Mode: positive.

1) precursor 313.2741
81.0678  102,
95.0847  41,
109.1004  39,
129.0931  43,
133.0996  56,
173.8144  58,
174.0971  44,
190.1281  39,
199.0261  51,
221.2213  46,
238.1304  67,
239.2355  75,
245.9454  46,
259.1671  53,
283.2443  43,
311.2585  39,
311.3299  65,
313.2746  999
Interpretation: C19H37O3+; most likely C19H36O3 as [M+H]+. No structure assigned. Elutes at 570 s.

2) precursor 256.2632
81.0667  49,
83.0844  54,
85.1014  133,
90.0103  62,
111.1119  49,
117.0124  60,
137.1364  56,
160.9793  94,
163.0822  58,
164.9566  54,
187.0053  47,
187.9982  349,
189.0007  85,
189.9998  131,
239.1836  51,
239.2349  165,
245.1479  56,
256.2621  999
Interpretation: Ion formula probably C16H34NO+. Elutes at 568 s.

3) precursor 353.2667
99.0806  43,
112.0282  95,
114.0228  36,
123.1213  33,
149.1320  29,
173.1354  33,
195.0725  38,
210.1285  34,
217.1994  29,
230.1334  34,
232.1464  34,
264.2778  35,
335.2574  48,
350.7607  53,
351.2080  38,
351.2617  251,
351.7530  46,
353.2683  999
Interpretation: By mass alone: 149.1320 C11H17+, 99.0806 C6H11O+. No formula scored well. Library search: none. Elutes at 571 s.

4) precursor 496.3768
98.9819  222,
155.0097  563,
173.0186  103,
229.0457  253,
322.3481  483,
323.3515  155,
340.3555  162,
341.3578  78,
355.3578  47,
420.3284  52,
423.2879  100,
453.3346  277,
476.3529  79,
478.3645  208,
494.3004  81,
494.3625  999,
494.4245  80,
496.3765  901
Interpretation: Ion formula probably C25H55NO6P+. This scan alone may not settle the call. Elutes at 574 s.

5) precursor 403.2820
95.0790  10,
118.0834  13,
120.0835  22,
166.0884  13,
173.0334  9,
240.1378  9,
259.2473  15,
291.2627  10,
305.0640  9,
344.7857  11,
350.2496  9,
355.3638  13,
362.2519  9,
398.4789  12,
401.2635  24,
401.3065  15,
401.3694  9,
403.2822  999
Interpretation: Ion formula probably C23H40NaO4+. Another ion of the same compound would help confirm this. Elutes at 574 s.

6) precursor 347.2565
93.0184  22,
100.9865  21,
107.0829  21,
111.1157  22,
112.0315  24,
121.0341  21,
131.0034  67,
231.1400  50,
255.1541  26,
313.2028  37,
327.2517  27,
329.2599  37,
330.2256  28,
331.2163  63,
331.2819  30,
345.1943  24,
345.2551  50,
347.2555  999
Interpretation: Ion formula probably C22H35O3+. This scan alone may not settle the call. Elutes at 571 s.

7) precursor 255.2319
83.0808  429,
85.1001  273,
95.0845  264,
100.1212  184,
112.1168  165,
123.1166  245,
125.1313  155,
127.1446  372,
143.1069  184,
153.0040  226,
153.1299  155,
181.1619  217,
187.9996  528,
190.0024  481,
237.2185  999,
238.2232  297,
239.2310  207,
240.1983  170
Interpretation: Ion formula probably C16H31O2+. Much of the strong signal is not assigned to this ion. Elutes at 574 s.

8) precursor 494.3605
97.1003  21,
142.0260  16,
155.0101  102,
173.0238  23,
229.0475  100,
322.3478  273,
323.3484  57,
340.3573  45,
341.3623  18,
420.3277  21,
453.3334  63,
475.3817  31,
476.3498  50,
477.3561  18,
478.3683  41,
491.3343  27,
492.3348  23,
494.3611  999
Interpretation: Composition C25H53NO6P+; not identified further. This scan alone may not settle the call. Elutes at 575 s.

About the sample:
Organism or sample type: Mus musculus
MS platform: maXis
This injection: antibiotics: none; health: NASH, obesity, no IgA; treatment: high-fat diet; genotype: Iga knockout; method: reverse phase C18, ESI positive, maXis Impact HD; extract: ethanol-water (9:1); strain: C57Bl/6; material: feces; time: 6 months
Title: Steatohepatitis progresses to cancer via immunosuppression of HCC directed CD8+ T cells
